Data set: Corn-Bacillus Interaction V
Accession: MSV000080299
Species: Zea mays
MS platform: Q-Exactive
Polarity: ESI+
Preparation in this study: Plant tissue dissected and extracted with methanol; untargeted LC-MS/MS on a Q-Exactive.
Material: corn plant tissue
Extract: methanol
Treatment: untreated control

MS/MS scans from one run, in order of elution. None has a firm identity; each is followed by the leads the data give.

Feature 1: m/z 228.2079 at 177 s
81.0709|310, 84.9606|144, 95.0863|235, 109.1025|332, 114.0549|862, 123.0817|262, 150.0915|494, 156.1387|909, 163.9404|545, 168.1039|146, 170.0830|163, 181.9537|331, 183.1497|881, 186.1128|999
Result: Ion formula probably C12H26N3O+. A better scan would help confirm this.

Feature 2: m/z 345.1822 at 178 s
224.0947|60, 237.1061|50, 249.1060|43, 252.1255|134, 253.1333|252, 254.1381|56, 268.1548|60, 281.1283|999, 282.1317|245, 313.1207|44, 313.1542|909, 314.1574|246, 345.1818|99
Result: Likely formula C19H24N2O4 ([M+H]+, ion C19H25N2O4+). Estimated probability 0.86.
Peaks: 252.1255 C16H16N2O+• | 253.1333 C16H17N2O+ (loss of C3H8O3) | 268.1548 C14H22NO4+ (loss of C5H3N) | 281.1283 C17H17N2O2+ (loss of C2H8O2) | 313.1542 C18H21N2O3+ (loss of CH4O) | 345.1818 C19H25N2O4+ (precursor)

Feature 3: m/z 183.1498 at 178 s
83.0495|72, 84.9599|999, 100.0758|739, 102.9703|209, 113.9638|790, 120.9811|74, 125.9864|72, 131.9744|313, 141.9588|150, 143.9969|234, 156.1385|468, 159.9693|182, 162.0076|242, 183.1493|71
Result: The ion is C10H19N2O+. A better scan would help confirm this. Much of the strong signal is not assigned to this ion.

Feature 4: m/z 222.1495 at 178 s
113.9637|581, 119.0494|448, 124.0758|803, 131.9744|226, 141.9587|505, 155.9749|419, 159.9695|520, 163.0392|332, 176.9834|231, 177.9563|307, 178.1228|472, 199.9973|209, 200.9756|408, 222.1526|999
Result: Unassigned.

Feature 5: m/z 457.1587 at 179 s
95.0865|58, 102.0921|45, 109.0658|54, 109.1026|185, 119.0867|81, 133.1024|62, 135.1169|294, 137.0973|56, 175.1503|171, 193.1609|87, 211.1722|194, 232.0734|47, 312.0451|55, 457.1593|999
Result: Ion formula probably C21H26N2NaO8+. Another ion of the same compound would help confirm this. Estimated probability 0.70.
Peaks: 95.0865 C7H11+ | 102.0921 C5H12NO+ | 109.0658 C7H9O+ | 119.0867 C9H11+ | 133.1024 C10H13+ | 135.1169 C10H15+ | 137.0973 C9H13O+ | 232.0734 C14H11NNaO+ | 457.1593 C21H26N2NaO8+ (precursor)

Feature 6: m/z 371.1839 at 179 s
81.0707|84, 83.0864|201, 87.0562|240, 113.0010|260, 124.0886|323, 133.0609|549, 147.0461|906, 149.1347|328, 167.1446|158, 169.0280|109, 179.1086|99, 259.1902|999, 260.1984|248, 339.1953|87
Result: Ion formula probably C20H28NaO5+. This spectrum alone may not be enough to confirm it.

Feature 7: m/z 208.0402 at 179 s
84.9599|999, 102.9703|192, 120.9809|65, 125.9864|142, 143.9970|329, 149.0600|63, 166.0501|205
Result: Likely calcium adduct ion: CaC7H10N3O2+. A better scan would help confirm this. Estimated probability 0.76.

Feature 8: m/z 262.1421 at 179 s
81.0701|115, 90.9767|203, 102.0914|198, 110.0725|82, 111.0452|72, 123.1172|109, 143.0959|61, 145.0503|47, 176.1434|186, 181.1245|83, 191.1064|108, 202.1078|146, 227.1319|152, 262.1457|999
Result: Small ions: 123.1172 C9H15+, 111.0452 C6H7O2+, 81.0701 C6H9+.

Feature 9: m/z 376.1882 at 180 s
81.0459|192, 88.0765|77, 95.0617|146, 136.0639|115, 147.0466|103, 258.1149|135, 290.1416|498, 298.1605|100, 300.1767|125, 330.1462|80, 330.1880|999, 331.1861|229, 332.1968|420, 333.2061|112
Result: Losses from the precursor: CO2 to 332.1968. Small ions: 88.0765 C4H10NO+, 81.0459 C4H5N2+.

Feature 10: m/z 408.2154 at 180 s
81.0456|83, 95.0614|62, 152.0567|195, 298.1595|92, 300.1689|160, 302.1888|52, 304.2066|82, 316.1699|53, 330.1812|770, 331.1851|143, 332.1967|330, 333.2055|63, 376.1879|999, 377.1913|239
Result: Losses from the precursor: CH4O to 376.1879. Small ions: 95.0614 C5H7N2+, 81.0456 C4H5N2+.

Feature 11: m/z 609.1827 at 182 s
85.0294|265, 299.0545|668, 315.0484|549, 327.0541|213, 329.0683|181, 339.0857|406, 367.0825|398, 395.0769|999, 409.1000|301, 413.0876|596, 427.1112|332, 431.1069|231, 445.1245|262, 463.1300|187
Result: Likely formula C28H32O15 ([M+H]+, ion C28H33O15+). Estimated probability 0.93.
Peaks: 85.0294 C4H5O2+ | 299.0545 C16H11O6+ | 315.0484 C16H11O7+ | 327.0541 C10H15O12+ | 329.0683 C17H13O7+ | 339.0857 C19H15O6+ | 367.0825 C20H15O7+ | 409.1000 C15H21O13+ | 413.0876 C21H17O9+ | 427.1112 C15H23O14+

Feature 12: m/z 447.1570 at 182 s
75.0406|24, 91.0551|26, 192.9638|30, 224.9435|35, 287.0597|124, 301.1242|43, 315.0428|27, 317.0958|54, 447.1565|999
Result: Likely formula C20H28N2O6S ([M+Na]+, ion C20H28N2NaO6S+). A better scan would help confirm this. Estimated probability 0.71.
Peaks: 91.0551 C7H7+ | 287.0597 C12H15O6S+ | 447.1565 C20H28N2NaO6S+ (precursor)

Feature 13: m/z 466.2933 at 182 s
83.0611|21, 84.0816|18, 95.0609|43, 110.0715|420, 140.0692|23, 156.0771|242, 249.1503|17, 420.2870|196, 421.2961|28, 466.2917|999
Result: Candidate ion formulas, none certain: C24H40N3O6+ 0.34. Losses from the precursor: CH2O2 to 420.2870. Small ions: 95.0609 C5H7N2+, 83.0611 C4H7N2+.

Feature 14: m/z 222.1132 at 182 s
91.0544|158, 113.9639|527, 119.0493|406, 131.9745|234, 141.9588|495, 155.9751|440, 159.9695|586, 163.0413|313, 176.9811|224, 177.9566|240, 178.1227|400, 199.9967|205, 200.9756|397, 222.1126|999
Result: The ion is C12H16NO3+. A better scan would help confirm this. Much of the strong signal is not assigned to this ion.

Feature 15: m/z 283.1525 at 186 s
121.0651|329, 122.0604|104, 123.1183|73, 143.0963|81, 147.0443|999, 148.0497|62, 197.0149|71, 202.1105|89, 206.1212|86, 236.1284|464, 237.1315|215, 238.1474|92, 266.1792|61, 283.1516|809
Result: Ion formula probably C13H24NaO5+. A better scan would help confirm this.

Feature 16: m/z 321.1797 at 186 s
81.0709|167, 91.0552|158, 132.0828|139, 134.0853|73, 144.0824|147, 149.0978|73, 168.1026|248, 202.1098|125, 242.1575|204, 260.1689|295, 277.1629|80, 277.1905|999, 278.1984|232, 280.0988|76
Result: Candidate ion formulas, none certain: C17H25N2O4+ 0.42. Losses from the precursor: CO2 to 277.1905. Small ions: 91.0552 C7H7+, 81.0709 C6H9+. Often a marker: 91.0552 (benzyl or tropylium); isomers are possible.

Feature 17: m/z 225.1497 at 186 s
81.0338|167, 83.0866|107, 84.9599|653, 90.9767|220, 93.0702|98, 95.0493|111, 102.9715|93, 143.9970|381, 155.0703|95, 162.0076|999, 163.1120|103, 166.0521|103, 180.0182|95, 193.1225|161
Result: Likely formula C13H20O3 ([M+H]+, ion C13H21O3+). Much of the strong signal is not assigned to this ion.

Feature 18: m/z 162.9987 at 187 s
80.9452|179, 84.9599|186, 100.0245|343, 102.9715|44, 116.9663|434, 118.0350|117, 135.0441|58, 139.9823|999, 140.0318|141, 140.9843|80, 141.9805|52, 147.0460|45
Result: Likely inorganic or metal-containing ion. Estimated probability 0.80.

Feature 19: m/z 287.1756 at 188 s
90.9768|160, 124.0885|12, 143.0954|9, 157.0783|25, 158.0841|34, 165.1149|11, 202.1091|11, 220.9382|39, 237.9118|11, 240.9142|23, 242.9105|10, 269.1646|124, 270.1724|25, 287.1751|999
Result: Ion formula probably C17H23N2O2+. A better scan would help confirm this.

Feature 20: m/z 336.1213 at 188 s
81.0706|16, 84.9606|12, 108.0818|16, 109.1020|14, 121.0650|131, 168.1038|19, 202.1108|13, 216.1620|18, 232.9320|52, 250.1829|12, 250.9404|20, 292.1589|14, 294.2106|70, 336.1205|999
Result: The ion is C18H19NNaO4+. Another ion of the same compound would help confirm this.

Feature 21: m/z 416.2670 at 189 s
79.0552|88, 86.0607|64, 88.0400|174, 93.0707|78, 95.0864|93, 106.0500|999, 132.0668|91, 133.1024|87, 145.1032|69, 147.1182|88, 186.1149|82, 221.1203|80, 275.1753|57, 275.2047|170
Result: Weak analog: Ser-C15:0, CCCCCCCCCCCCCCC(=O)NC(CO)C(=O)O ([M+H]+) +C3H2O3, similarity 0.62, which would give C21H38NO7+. Small ions: 147.1182 C11H15+, 133.1024 C10H13+, 106.0500 C3H8NO3+, 95.0864 C7H11+, 93.0707 C7H9+, 88.0400 C3H6NO2+, 86.0607 C4H8NO+, 79.0552 C6H7+.

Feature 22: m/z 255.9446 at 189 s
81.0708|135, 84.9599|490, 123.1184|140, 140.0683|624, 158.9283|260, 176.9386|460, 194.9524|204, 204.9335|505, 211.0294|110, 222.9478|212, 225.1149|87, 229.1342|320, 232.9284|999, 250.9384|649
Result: Likely inorganic or metal-containing ion. Estimated probability 0.80.

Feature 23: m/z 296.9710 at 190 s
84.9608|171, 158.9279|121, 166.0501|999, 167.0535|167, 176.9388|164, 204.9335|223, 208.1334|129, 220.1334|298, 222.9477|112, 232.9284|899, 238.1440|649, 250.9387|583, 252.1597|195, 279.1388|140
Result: Likely inorganic or metal-containing ion. A better scan would help confirm this. Estimated probability 0.78.

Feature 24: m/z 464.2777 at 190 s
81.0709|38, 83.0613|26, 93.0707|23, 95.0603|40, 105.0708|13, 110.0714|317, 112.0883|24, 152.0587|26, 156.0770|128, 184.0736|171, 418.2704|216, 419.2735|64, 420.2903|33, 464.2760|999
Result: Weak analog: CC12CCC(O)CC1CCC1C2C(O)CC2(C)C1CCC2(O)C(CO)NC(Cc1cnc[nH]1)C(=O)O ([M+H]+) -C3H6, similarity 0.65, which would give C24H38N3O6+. Candidate ion formulas, none certain: C24H38N3O6+ 0.20. Losses from the precursor: CO2 to 420.2903, CH2O2 to 418.2704. Small ions: 95.0603 C5H7N2+, 93.0707 C7H9+, 83.0613 C4H7N2+, 81.0709 C6H9+.

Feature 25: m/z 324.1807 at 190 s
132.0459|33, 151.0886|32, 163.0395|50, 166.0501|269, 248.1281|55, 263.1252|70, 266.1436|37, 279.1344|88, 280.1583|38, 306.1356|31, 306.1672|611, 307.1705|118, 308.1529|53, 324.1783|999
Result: Ion formula probably C15H27NNaO5+. Estimated probability 0.63.
Peaks: 163.0395 C9H7O3+ | 166.0501 C8H8NO3+ | 263.1252 C13H20NaO4+ (loss of C2H7NO) | 306.1672 C15H25NNaO4+ (loss of H2O) | 324.1783 C15H27NNaO5+ (precursor)

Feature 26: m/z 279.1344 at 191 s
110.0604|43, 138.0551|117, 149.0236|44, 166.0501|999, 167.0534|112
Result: Candidate ion formulas, none certain: C14H19N2O4+ 0.36.

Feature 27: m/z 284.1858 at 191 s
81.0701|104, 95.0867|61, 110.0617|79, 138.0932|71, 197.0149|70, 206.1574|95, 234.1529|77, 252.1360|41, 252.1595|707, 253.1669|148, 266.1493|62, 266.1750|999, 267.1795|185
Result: Candidate ion formulas, none certain: C15H26NO4+ 0.95. The first would be C15H25NO4 as [M+H]+. If C15H26NO4+: main product ions: 266.1750 C15H24NO3+, 252.1595 C14H22NO3+, 95.0867 C7H11+, 81.0701 C6H9+. Losses from the precursor: H2O to 266.1750, CH4O to 252.1595.

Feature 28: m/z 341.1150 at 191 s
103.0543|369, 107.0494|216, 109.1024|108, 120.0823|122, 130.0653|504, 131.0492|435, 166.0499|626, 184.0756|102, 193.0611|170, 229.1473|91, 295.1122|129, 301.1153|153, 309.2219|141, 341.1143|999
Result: Ion formula probably C18H17N2O5+. Estimated probability 0.66.
Peaks: 103.0543 C8H7+ | 107.0494 C7H7O+ | 130.0653 C9H8N+ | 131.0492 C9H7O+ | 166.0499 C8H8NO3+ | 184.0756 C12H10NO+ | 193.0611 C9H9N2O3+ | 341.1143 C18H17N2O5+ (precursor)

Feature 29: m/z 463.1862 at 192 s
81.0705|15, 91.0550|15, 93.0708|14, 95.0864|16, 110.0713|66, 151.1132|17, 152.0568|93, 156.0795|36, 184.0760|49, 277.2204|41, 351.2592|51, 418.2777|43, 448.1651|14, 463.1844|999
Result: Small ions: 95.0864 C7H11+, 93.0708 C7H9+, 91.0550 C7H7+, 81.0705 C6H9+. Often a marker: 91.0550 (benzyl or tropylium); isomers are possible.
